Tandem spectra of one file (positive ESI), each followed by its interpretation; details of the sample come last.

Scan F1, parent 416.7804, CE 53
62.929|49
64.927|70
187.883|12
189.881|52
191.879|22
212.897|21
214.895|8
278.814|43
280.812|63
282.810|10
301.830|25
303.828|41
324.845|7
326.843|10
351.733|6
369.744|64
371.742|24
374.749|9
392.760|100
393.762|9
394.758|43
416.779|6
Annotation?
Reads as inorganic or metal-containing ion. Elutes at 369 s.

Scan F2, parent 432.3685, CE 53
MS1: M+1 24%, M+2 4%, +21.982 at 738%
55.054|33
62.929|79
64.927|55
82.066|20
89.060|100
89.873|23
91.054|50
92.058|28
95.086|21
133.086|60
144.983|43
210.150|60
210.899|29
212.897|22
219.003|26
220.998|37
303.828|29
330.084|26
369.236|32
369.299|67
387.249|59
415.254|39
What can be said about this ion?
Tentative composition C24H50NO5+. Much of the strong signal is not assigned to this ion. Elutes at 369 s.

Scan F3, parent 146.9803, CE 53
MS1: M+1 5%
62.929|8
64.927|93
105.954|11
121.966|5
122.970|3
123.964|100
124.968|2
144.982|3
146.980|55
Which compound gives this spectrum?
Reads as inorganic or metal-containing ion. Elutes at 371 s.

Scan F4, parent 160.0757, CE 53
72.081|1
91.054|1
100.076|2
103.055|1
105.070|1
106.065|1
114.037|3
114.091|1
115.054|8 C9H7+ (CH3NO lost)
116.056|1
117.057|6 C8H7N+•
118.066|1
130.065|23 C9H8N+ (CH2O lost)
131.068|2
131.118|1
132.081|7 C9H10N+ (CO lost)
133.084|1
142.066|1 C10H8N+ (H2O lost)
142.086|1
143.073|6 C10H9N+•
144.077|1
160.076|100 C10H10NO+ precursor
What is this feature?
Tentatively quinolin-4-ylmethanol, OCc1ccnc2ccccc12 (C10H9NO, [M+H]+). Elutes at 371 s.
Candidates for C10H9NO [M+H]+, with the chance of each: quinolin-4-ylmethanol, OCc1ccnc2ccccc12 (0.59) | other (0.41)

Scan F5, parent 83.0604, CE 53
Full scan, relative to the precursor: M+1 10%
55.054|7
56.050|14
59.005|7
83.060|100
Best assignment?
C4H7N2+; most likely C4H6N2 as [M+H]+. No structure assigned. Elutes at 371 s.

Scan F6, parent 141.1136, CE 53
58.065|8 C3H8N+ (C3H5N3 lost)
67.054|1
70.065|4 C4H8N+ (C2H5N3 lost)
71.060|5 C3H7N2+ (C3H6N2 lost)
72.081|2 C4H10N+ (C2H3N3 lost)
81.045|2 C4H5N2+ (C2H8N2 lost)
83.060|1
85.076|31 C4H9N2+ (C2H4N2 lost)
92.056|2
95.061|5 C5H7N2+ (CH6N2 lost)
96.068|2
96.081|2
97.076|1
98.060|5
98.071|14 C4H8N3+ (C2H5N lost)
98.097|1
100.076|2
112.087|48 C5H10N3+ (CH3N lost)
113.090|3
114.055|2
124.076|2
141.114|100 C6H13N4+ precursor
Identity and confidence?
Likely Methenamine, C1N2CN3CN1CN(C2)C3 or a close isomer (C6H12N4, [M+H]+). Likely class: Diazinanes. Elutes at 371 s.
Candidates for C6H12N4 [M+H]+, with the chance of each: Methenamine, C1N2CN3CN1CN(C2)C3 (0.43) | other (0.57)

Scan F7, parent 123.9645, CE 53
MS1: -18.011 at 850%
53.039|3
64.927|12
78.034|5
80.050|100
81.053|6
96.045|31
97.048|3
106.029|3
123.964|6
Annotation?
No confident formula. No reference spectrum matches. Elutes at 371 s.

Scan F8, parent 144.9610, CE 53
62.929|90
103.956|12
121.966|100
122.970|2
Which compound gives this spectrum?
Reads as inorganic or metal-containing ion. The spectrum may be mixed. Elutes at 375 s.

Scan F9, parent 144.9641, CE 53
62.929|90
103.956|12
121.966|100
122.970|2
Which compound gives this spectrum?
Reads as inorganic or metal-containing ion. The spectrum may be mixed. Elutes at 375 s.

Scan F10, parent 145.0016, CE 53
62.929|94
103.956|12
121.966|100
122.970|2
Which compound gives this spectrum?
Reads as inorganic or metal-containing ion. The spectrum may be mixed. Elutes at 375 s.

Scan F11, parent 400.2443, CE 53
57.034|2
60.081|10 C3H10N+
82.065|6 C5H8N+
85.029|100 C4H5O2+
86.032|4
96.081|3
97.089|7
110.060|4
144.102|3
145.086|4 C7H13O3+
165.138|2
193.134|42 C11H17N2O+
194.137|4
261.021|2
291.171|2
313.176|12 C15H25N2O5+ (C4H9NO lost)
341.270|4
355.062|2
365.207|19 C19H29N2O5+ (H2O + NH3 lost)
366.211|4
383.217|4
What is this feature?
Tentative composition C19H34N3O6+. The spectrum may be mixed. Elutes at 377 s.

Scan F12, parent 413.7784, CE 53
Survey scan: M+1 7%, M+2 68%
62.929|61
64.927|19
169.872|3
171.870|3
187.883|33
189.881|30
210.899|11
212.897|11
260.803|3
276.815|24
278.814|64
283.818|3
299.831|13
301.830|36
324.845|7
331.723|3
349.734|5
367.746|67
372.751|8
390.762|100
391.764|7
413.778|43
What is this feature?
Reads as inorganic or metal-containing ion. Elutes at 377 s.

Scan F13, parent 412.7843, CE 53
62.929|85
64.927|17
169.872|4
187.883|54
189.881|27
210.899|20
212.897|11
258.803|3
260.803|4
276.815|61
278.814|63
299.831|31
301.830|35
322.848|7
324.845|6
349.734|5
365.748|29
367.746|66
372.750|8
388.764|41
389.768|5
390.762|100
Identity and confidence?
Reads as inorganic or metal-containing ion. Elutes at 378 s.

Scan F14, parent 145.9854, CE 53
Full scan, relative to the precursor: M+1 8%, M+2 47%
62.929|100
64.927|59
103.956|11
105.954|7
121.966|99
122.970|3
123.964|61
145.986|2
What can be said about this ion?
Reads as inorganic or metal-containing ion. Elutes at 379 s.

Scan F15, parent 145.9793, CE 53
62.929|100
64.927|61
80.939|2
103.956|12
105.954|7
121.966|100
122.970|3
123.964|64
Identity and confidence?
Reads as inorganic or metal-containing ion. The spectrum may be mixed. Elutes at 379 s.

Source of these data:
Mass spectrometer: Thermo Q Exactive Orbitrap
Run type: pooled QC
Method: MS/MS positive mode
This injection: material: Cultured cells; chromatography: HILIC; SeQuant ZIC-pHILIC (150 x 4.2 mm, 5 um)
Title: Chemoresistant Cancer Cell Lines are Characterized by Migratory, Amino Acid Metabolism, Protein Catabolism and IFN1 Signalling Perturbations
Accession: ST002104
